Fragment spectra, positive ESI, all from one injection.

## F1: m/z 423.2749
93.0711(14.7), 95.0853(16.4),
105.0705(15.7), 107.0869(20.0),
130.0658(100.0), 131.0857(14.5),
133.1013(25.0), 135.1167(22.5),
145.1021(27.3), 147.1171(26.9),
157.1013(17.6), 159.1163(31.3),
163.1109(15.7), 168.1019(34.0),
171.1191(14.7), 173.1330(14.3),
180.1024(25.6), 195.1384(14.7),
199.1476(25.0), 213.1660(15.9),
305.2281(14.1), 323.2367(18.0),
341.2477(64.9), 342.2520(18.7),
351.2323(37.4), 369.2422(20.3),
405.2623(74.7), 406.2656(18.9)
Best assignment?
Ion formula probably C24H39O6+. A better scan would help confirm this. (p = 0.78). tR 5.3 min.
Peak assignments: 93.0711 = C7H9+; 95.0853 = C7H11+; 105.0705 = C8H9+; 107.0869 = C8H11+; 131.0857 = C10H11+; 133.1013 = C10H13+; 135.1167 = C10H15+; 145.1021 = C11H13+; 147.1171 = C11H15+; 157.1013 = C12H13+; 159.1163 = C12H15+; 163.1109 = C11H15O+; 173.1330 = C13H17+; 195.1384 = C12H19O2+; 199.1476 = C15H19+; 213.1660 = C16H21+; 305.2281 = C23H29+; 323.2367 = C23H31O+; 341.2477 = C23H33O2+; 351.2323 = C24H31O2+; 369.2422 = C24H33O3+; 405.2623 = C24H37O5+

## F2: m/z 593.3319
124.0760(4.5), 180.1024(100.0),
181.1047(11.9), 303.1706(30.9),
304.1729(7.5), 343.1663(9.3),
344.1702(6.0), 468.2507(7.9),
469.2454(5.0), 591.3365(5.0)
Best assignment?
[M+H]+ of C33H44N4O6; best candidate, uncertain: Urobilinogen, CCC1=C(C)C(Cc2[nH]c(Cc3[nH]c(CC4NC(=O)C(C)=C4CC)c(C)c3CCC(=O)O)c(CCC(=O)O)c2C)NC1=O. Likely class: Tetrapyrroles and derivatives. (p = 0.62). tR 5.3 min.
Peak assignments: 124.0760 = C7H10NO+; 180.1024 = C10H14NO2+; 303.1706 = C17H23N2O3+
Candidates for C33H44N4O6 [M+H]+, with the chance of each: Urobilinogen, CCC1=C(C)C(Cc2[nH]c(Cc3[nH]c(CC4NC(=O)C(C)=C4CC)c(C)c3CCC(=O)O)c(CCC(=O)O)c2C)NC1=O (0.62); CCC1=C(C)C(Cc2[nH]c(Cc3[nH]c(CC4NC(=O)C(CC)=C4C)c(C)c3CCC(=O)O)c(CCC(=O)O)c2C)NC1=O (0.06); something else (0.32)

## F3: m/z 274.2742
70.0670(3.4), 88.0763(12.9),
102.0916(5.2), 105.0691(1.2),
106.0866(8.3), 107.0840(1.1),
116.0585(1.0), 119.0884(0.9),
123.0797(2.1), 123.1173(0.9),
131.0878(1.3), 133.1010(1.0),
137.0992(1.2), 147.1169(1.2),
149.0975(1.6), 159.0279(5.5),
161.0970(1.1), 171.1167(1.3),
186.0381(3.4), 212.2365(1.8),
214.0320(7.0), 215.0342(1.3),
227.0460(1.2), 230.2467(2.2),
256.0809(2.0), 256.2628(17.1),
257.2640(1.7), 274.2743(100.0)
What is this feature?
Tentatively Lauryldiethanolamine, CCCCCCCCCCCCN(CCO)CCO or a related isomer (C16H35NO2, [M+H]+). Likely class: Organonitrogen compounds. (p = 0.58). tR 5.4 min.
Peak assignments: 70.0670 = C4H8N+; 88.0763 = C4H10NO+; 102.0916 = C5H12NO+; 106.0866 = C4H12NO2+; 107.0840 = C8H11+; 123.1173 = C9H15+; 212.2365 = C14H30N+; 230.2467 = C14H32NO+; 256.2628 = C16H34NO+; 274.2743 = precursor
Candidates, with the chance of each: Lauryldiethanolamine, CCCCCCCCCCCCN(CCO)CCO as [M+H]+ (0.58); Palmitic acid, CCCCCCCCCCCCCCCC(=O)O as [M+NH4]+ (0.32); something else (0.10)

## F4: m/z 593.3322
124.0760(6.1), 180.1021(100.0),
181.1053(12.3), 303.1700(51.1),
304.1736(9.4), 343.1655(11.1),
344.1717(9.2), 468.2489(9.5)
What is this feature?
[M+H]+ of C33H44N4O6; best candidate, uncertain: Urobilinogen, CCC1=C(C)C(Cc2[nH]c(Cc3[nH]c(CC4NC(=O)C(C)=C4CC)c(C)c3CCC(=O)O)c(CCC(=O)O)c2C)NC1=O. Likely class: Tetrapyrroles and derivatives. (p = 0.65). tR 5.4 min.
Peak assignments: 124.0760 = C7H10NO+; 180.1021 = C10H14NO2+; 303.1700 = C17H23N2O3+
Candidates for C33H44N4O6 [M+H]+, with the chance of each: Urobilinogen, CCC1=C(C)C(Cc2[nH]c(Cc3[nH]c(CC4NC(=O)C(C)=C4CC)c(C)c3CCC(=O)O)c(CCC(=O)O)c2C)NC1=O (0.65); CCC1=C(C)C(Cc2[nH]c(Cc3[nH]c(CC4NC(=O)C(CC)=C4C)c(C)c3CCC(=O)O)c(CCC(=O)O)c2C)NC1=O (0.06); something else (0.29)

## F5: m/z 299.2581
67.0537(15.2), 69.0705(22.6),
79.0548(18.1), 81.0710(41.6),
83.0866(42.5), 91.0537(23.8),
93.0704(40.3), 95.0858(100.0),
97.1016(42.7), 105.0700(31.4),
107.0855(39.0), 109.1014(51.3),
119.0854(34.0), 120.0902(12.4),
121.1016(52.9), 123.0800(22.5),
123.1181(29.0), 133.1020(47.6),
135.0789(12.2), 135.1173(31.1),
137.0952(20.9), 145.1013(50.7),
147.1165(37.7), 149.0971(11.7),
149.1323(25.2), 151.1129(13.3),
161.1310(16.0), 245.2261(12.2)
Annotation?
A weak lead: FA 18:1;O, C18H34O3, [M+H]+. (p = 0.50). tR 5.6 min.
Peak assignments: 67.0537 = C5H7+; 69.0705 = C5H9+; 79.0548 = C6H7+; 81.0710 = C6H9+; 83.0866 = C6H11+; 91.0537 = C7H7+; 93.0704 = C7H9+; 95.0858 = C7H11+; 97.1016 = C7H13+; 105.0700 = C8H9+; 107.0855 = C8H11+; 109.1014 = C8H13+; 119.0854 = C9H11+; 121.1016 = C9H13+; 123.1181 = C9H15+; 133.1020 = C10H13+; 135.0789 = C9H11O+; 135.1173 = C10H15+; 137.0952 = C9H13O+; 145.1013 = C11H13+; 147.1165 = C11H15+; 149.0971 = C10H13O+; 149.1323 = C11H17+; 151.1129 = C10H15O+; 161.1310 = C12H17+; 245.2261 = C18H29+

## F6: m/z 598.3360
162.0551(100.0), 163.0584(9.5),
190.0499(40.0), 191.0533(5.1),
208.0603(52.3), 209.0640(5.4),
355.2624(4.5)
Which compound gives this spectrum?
Formula candidates: C27H53NO11P+ (100% of fragment height); C34H48NO8+ (97% of fragment height). tR 5.6 min.

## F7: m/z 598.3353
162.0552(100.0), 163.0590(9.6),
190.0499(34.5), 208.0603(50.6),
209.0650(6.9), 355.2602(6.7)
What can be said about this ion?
Formula candidates: C32H49NNaO8+ (100% of fragment height). tR 5.7 min.

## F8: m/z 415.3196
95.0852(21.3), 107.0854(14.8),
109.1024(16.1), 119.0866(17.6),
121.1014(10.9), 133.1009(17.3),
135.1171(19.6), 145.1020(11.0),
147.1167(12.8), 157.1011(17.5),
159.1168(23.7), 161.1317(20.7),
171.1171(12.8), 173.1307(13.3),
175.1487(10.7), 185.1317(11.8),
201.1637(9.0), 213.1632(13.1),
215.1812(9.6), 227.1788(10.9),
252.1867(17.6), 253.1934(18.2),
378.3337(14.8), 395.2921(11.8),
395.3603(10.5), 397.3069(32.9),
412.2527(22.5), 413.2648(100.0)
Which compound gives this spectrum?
Likely formula C27H46O5 ([M+H-2H2O]+, ion C27H43O3+). Likely class: Steroids and steroid derivatives. A better scan would help confirm this. (p = 0.76). tR 5.8 min.
Peak assignments: 95.0852 = C7H11+; 107.0854 = C8H11+; 109.1024 = C8H13+; 119.0866 = C9H11+; 121.1014 = C9H13+; 133.1009 = C10H13+; 135.1171 = C10H15+; 145.1020 = C11H13+; 147.1167 = C11H15+; 157.1011 = C12H13+; 159.1168 = C12H15+; 161.1317 = C12H17+; 171.1171 = C13H15+; 173.1307 = C13H17+; 175.1487 = C13H19+; 185.1317 = C14H17+; 201.1637 = C15H21+; 213.1632 = C16H21+; 215.1812 = C16H23+; 227.1788 = C17H23+; 253.1934 = C19H25+; 397.3069 = C27H41O2+
Candidates for C27H46O5 [M+H-2H2O]+, with the chance of each: 1beta,3alpha,7alpha-trihydroxy-5beta-cholestan-26-oic acid, CC(CCCC(C)C1CCC2C3C(O)CC4CC(O)CC(O)C4(C)C3CCC12C)C(=O)O (0.27); CC(CCCC(C)C1CCC2C3C(O)C(O)C4CC(O)CCC4(C)C3CCC12C)C(=O)O (0.22); CC(CCCC(C)C1CCC2C3CC(O)C4(O)CC(O)CCC4(C)C3CCC12C)C(=O)O (0.04); CC(CCCC(C)C1CC(O)C2C3C(O)CC4CC(O)CCC4(C)C3CCC12C)C(=O)O (0.03); something else (0.44)

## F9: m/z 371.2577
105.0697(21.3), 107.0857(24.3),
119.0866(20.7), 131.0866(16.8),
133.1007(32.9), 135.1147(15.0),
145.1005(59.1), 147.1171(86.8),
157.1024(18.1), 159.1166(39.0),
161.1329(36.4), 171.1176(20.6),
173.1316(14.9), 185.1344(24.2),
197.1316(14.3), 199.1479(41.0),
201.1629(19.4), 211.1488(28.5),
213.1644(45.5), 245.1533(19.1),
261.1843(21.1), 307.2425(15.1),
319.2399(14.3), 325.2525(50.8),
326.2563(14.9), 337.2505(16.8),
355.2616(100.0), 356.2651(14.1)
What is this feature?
Composition C24H35O3+; not identified further. Likely class: Steroids and steroid derivatives. (p = 1.00). tR 5.9 min.
Peak assignments: 105.0697 = C8H9+; 107.0857 = C8H11+; 119.0866 = C9H11+; 131.0866 = C10H11+; 133.1007 = C10H13+; 145.1005 = C11H13+; 147.1171 = C11H15+; 157.1024 = C12H13+; 159.1166 = C12H15+; 161.1329 = C12H17+; 171.1176 = C13H15+; 173.1316 = C13H17+; 185.1344 = C14H17+; 197.1316 = C15H17+; 199.1479 = C15H19+; 201.1629 = C15H21+; 211.1488 = C16H19+; 213.1644 = C16H21+; 245.1533 = C16H21O2+; 261.1843 = C17H25O2+; 307.2425 = C23H31+; 325.2525 = C23H33O+

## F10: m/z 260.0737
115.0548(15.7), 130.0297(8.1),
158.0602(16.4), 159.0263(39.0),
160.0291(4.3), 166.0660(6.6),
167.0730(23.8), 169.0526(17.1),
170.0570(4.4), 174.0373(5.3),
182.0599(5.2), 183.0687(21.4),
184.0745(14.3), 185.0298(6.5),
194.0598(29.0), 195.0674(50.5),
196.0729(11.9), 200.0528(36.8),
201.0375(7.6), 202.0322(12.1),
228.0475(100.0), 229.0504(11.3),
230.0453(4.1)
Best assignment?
Ion formula probably C14H14NO2S+. (p = 0.89). tR 5.9 min.
Peak assignments: 115.0548 = C9H7+; 158.0602 = C10H8NO+; 159.0263 = C10H7S+; 166.0660 = C12H8N+; 174.0373 = C10H8NS+; 182.0599 = C12H8NO+; 184.0745 = C12H10NO+; 194.0598 = C13H8NO+; 200.0528 = C12H10NS+; 201.0375 = C12H9OS+; 202.0322 = C11H8NOS+; 228.0475 = C13H10NOS+

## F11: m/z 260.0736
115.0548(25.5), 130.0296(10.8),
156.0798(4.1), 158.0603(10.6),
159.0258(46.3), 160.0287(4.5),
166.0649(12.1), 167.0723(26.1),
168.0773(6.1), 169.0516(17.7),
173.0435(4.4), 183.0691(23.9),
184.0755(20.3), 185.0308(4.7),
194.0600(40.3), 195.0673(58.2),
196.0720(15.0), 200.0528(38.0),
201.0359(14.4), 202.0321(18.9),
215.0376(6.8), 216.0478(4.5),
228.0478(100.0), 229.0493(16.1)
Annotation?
Ion formula probably C14H14NO2S+. (p = 0.89). tR 5.9 min.
Peak assignments: 115.0548 = C9H7+; 156.0798 = C11H10N+; 158.0603 = C10H8NO+; 159.0258 = C10H7S+; 166.0649 = C12H8N+; 173.0435 = C11H9S+; 184.0755 = C12H10NO+; 194.0600 = C13H8NO+; 200.0528 = C12H10NS+; 201.0359 = C12H9OS+; 202.0321 = C11H8NOS+; 216.0478 = C12H10NOS+; 228.0478 = C13H10NOS+

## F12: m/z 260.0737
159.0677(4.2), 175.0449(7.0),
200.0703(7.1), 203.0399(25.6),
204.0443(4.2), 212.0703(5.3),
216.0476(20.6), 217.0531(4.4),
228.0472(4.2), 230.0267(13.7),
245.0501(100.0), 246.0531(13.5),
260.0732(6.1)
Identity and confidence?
Likely formula C14H13NO2S ([M+H]+, ion C14H14NO2S+). (p = 0.88). tR 6.0 min.
Peak assignments: 200.0703 = C12H10NO2+; 212.0703 = C13H10NO2+; 216.0476 = C12H10NOS+; 228.0472 = C13H10NOS+; 230.0267 = C12H8NO2S+; 260.0732 = precursor

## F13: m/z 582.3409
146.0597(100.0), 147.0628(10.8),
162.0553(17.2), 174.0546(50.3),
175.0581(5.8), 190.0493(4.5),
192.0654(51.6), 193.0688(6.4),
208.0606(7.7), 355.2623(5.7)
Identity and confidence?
Formula candidates: C34H48NO7+ (90% of fragment height). tR 6.0 min.

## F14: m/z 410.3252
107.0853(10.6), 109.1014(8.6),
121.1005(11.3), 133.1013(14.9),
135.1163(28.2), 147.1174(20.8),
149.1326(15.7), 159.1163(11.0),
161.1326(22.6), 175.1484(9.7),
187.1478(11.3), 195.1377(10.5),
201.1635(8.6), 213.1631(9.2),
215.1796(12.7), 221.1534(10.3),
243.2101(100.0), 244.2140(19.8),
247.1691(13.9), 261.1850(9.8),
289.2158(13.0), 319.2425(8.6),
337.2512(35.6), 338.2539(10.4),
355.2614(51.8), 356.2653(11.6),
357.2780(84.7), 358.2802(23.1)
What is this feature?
Composition C24H44NO4+; not identified further. A better scan would help confirm this. Some main peaks are unassigned, so the spectrum may be mixed. tR 6.1 min.

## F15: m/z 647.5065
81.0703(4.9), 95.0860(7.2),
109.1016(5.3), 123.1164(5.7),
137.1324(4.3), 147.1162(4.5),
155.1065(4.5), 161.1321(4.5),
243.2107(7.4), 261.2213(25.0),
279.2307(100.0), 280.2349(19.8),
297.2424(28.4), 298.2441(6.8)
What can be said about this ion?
Ion formula probably C36H71O9+. (p = 0.57). tR 6.2 min.
Peak assignments: 81.0703 = C6H9+; 95.0860 = C7H11+; 109.1016 = C8H13+; 123.1164 = C9H15+; 137.1324 = C10H17+; 147.1162 = C11H15+; 155.1065 = C9H15O2+; 161.1321 = C12H17+; 243.2107 = C18H27+; 261.2213 = C18H29O+; 279.2307 = C18H31O2+; 297.2424 = C18H33O3+

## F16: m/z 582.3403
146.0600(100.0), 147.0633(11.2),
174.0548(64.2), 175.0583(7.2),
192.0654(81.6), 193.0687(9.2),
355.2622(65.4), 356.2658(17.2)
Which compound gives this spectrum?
Ion formula probably C34H48NO7+. This ion alone may not settle the call. (p = 0.80). tR 6.2 min.
Peak assignments: 146.0600 = C9H8NO+; 174.0548 = C10H8NO2+; 192.0654 = C10H10NO3+; 355.2622 = C24H35O2+

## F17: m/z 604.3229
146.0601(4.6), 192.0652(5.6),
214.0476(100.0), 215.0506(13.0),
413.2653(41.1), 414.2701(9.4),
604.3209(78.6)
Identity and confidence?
Ion formula probably C34H47NNaO7+. (p = 0.64). tR 6.2 min.
Peak assignments: 146.0601 = C9H8NO+; 604.3209 = precursor
Candidates for C34H47NO7 [M+Na]+, with the chance of each: CC(CCC(=O)O)C1CCC2C3C(O)CC4CC(OC(=O)CC5C(=O)Nc6ccccc65)CCC4(C)C3CC(O)C12C (in silico) (0.23); something else (0.77)

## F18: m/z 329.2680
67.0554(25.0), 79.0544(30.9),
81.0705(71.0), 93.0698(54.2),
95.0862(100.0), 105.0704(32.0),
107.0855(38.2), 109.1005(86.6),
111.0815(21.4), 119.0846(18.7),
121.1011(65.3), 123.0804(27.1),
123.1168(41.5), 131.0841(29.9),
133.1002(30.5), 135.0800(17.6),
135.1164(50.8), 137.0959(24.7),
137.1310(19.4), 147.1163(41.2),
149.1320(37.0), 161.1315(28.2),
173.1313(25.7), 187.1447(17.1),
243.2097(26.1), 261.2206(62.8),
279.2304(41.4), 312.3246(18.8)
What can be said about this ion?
A weak lead: FA 18:1;O2 methyl ester, C19H36O4, [M+H]+. (p = 0.59). tR 6.5 min.
Peak assignments: 67.0554 = C5H7+; 79.0544 = C6H7+; 81.0705 = C6H9+; 93.0698 = C7H9+; 95.0862 = C7H11+; 105.0704 = C8H9+; 107.0855 = C8H11+; 109.1005 = C8H13+; 111.0815 = C7H11O+; 119.0846 = C9H11+; 121.1011 = C9H13+; 123.1168 = C9H15+; 131.0841 = C10H11+; 133.1002 = C10H13+; 135.0800 = C9H11O+; 135.1164 = C10H15+; 137.0959 = C9H13O+; 137.1310 = C10H17+; 147.1163 = C11H15+; 149.1320 = C11H17+; 161.1315 = C12H17+; 173.1313 = C13H17+; 243.2097 = C18H27+; 261.2206 = C18H29O+; 279.2304 = C18H31O2+

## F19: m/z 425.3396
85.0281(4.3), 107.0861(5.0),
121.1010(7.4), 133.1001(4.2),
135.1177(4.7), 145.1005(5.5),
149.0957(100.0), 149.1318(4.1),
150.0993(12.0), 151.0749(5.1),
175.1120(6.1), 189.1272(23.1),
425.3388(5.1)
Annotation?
Tentatively alpha-Tocotrienol, CC(C)=CCCC(C)=CCCC(C)=CCCC1(C)CCc2c(C)c(O)c(C)c(C)c2O1 or a related isomer (C29H44O2, [M+H]+). Likely class: Prenol lipids. (p = 0.51). tR 6.6 min.
Peak assignments: 85.0281 = C4H5O2+; 107.0861 = C8H11+; 121.1010 = C9H13+; 133.1001 = C10H13+; 135.1177 = C10H15+; 145.1005 = C11H13+; 149.0957 = C10H13O+; 149.1318 = C11H17+; 151.0749 = C9H11O2+; 175.1120 = C12H15O+; 189.1272 = C13H17O+; 425.3388 = precursor
Candidates for C29H44O2 [M+H]+, with the chance of each: alpha-Tocotrienol, CC(C)=CCCC(C)=CCCC(C)=CCCC1(C)CCc2c(C)c(O)c(C)c(C)c2O1 (0.42); CC(=CCCC(C)=CCCC(C)=CCCC1(C)CCc2c(C)cc(C)c(C)c2O1)CO (in silico) (0.10); something else (0.48)

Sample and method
Source: Mus musculus
MS platform: maXis
Preparation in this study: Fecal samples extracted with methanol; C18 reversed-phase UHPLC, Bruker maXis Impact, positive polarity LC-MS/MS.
Sample metadata: material: feces; extract: methanol; method: C18 RP-UHPLC, positive mode, maXis Impact
Dataset: SEED Mouse Fecal
